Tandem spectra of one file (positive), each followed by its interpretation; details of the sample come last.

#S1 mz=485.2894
153.171 | 9
173.025 | 6
179.092 | 6 (C7H15O5+)
203.133 | 6
263.156 | 7
284.169 | 6
313.274 | 100 (C19H37O3+)
314.278 | 42
338.117 | 6
341.303 | 23 (C21H41O3+)
449.269 | 6 (C22H42O7P+)
465.313 | 10
482.267 | 6
483.351 | 6
Best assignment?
Probably LPG 16:0, C22H45O9P, as [M+H]+. It comes off at 437 s.

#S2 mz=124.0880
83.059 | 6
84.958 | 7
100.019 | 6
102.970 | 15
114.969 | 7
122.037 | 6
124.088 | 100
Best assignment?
Tentative composition C6H10N3+. A better scan would help confirm this. It comes off at 51 s.

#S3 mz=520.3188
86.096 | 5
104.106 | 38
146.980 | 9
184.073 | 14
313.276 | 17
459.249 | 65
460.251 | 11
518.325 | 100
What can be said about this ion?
Low-mass fragments fit 104.106 C5H14NO+, 86.096 C5H12N+. Commonly read as 104.106 (choline), though other structures fit. No formula scored well. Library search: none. It comes off at 374 s.

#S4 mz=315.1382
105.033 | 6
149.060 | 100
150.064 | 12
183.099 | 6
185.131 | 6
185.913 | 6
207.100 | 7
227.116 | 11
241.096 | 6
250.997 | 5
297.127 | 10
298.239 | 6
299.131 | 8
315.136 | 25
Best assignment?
Tentative formulas, best first: C14H23N2O4S+ (score 0.23, explains 50%). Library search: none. It comes off at 236 s.

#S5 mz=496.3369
104.106 | 16 (C5H14NO+)
124.999 | 6 (C2H6O4P+)
155.009 | 10 (C3H8O5P+)
164.072 | 5
184.073 | 34 (C5H15NO4P+)
313.275 | 14 (C19H37O3+)
314.277 | 6
393.197 | 6
393.237 | 9 (C19H38O6P+)
404.185 | 8
434.825 | 7
454.339 | 8
493.215 | 6
496.343 | 100 (C24H51NO7P+ precursor)
Identity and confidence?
Tentative composition C24H51NO7P+. Likely class: Glycerophospholipids. It comes off at 437 s.

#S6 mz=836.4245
126.055 | 15 (C6H8NO2+)
138.055 | 61 (C7H8NO2+)
139.056 | 13
142.123 | 24 (C8H16NO+)
168.065 | 29 (C8H10NO3+)
186.077 | 36 (C8H12NO4+)
204.088 | 54 (C8H14NO5+)
366.138 | 100 (C14H24NO10+)
426.236 | 13 (C18H36NO10+)
491.259 | 12
622.042 | 13
658.377 | 12 (C33H56NO12+)
659.381 | 19
754.899 | 12
Identity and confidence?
Tentative composition C39H66NO18+. It comes off at 183 s.
Possible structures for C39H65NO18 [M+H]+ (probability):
  CC(=O)NC1C(OC2CC(C(=O)OC(C)(C)C)C(C(=O)OC(C)(C)C)CC2OC(CC2CCCCC2)C(=O)O)OC(CO)C(O)C1OC1OC(CO)C(O)C(O)C1O (40%)
  something else (60%)

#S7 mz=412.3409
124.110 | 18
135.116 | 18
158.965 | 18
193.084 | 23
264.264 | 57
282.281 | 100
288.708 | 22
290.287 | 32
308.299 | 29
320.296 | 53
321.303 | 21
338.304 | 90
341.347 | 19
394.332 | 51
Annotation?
Precursor loses H2O to 394.332. No formula scored well. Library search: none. It comes off at 455 s.

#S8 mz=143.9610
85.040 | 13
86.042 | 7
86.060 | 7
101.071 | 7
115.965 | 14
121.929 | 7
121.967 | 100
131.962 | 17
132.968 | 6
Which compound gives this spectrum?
Precursor loses CO to 115.965. No formula scored well. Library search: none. It comes off at 494 s.

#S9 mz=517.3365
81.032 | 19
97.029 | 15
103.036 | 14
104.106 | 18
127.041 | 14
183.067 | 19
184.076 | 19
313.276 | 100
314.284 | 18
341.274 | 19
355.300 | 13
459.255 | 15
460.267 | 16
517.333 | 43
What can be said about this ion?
No formula scored well. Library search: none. It comes off at 392 s.

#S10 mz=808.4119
126.055 | 10 (C6H8NO2+)
138.055 | 47 (C7H8NO2+)
139.058 | 17
144.066 | 18 (C6H10NO3+)
168.066 | 41 (C8H10NO3+)
169.065 | 11 (C12H9O+)
181.095 | 15
186.080 | 21
199.110 | 17
204.089 | 30
366.141 | 100 (C14H24NO10+)
367.139 | 25 (C18H23O8+)
658.381 | 11 (C33H56NO12+)
808.403 | 19 (C41H62NO15+ precursor)
What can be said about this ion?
Tentative composition C41H62NO15+. It comes off at 177 s.

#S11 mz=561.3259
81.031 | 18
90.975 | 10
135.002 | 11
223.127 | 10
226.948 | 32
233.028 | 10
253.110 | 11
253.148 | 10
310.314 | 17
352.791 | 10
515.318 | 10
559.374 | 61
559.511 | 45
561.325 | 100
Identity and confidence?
Precursor loses CH2O2 to 515.318. No formula scored well. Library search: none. It comes off at 559 s.

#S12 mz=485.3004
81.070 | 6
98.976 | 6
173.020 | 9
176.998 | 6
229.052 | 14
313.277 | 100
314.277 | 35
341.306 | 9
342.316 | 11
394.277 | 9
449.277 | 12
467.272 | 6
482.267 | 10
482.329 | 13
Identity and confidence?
Precursor loses 2 H2O to 449.277. Low-mass fragments fit 81.070 C6H9+. No formula scored well. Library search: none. It comes off at 438 s.

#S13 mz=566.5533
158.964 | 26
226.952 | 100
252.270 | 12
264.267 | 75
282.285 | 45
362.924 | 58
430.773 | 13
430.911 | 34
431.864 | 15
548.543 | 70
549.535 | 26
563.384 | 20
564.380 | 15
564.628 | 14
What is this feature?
Tentative composition C36H72NO3+. Some main peaks are unassigned, so the spectrum may be mixed. It comes off at 627 s.

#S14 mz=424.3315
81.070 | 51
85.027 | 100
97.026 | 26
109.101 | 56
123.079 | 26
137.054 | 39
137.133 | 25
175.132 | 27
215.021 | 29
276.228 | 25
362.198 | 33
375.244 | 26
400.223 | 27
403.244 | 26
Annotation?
Low-mass fragments fit 137.133 C10H17+, 109.101 C8H13+, 81.070 C6H9+. No formula scored well. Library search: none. It comes off at 378 s.

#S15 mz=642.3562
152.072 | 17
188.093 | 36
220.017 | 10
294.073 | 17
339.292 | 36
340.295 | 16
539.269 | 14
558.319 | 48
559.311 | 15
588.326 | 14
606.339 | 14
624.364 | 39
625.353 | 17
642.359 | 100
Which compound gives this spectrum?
Precursor loses 3 H2O to 588.326. No formula scored well. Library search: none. It comes off at 351 s.

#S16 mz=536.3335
100.075 | 100 (C5H10NO+)
101.079 | 11
104.108 | 8 (C5H14NO+)
118.087 | 17 (C5H12NO2+)
253.136 | 9
271.088 | 5
339.229 | 6 (C16H36O5P+)
339.290 | 56 (C21H39O3+)
340.298 | 12
364.276 | 7
419.428 | 5
518.329 | 10
534.288 | 5
536.339 | 77 (C26H51NO8P+ precursor)
Best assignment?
Likely CCCCCCCCC=CCCCCCCCC(=O)OCC(O)COP(=O)(O)OCCNC(=O)CC or a close isomer (C26H50NO8P, [M+H]+). Likely class: Glycerophospholipids. It comes off at 375 s.
Possible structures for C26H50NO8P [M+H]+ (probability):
  CCCCCCCCC=CCCCCCCCC(=O)OCC(O)COP(=O)(O)OCCNC(=O)CC (70%)
  something else (30%)

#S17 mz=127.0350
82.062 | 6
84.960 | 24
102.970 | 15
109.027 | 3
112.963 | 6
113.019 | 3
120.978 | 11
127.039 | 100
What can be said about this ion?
Reads as inorganic or metal-containing ion. It comes off at 41 s.

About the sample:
Organism or sample type: Homo sapiens
MS platform: impact
Clinical group: healthy
Time: day 18
Method: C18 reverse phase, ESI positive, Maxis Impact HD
Extract: ethanol-water (9:1)
Material: feces
Title: Malawi Legume Study
Keywords: Stool, metabolomics
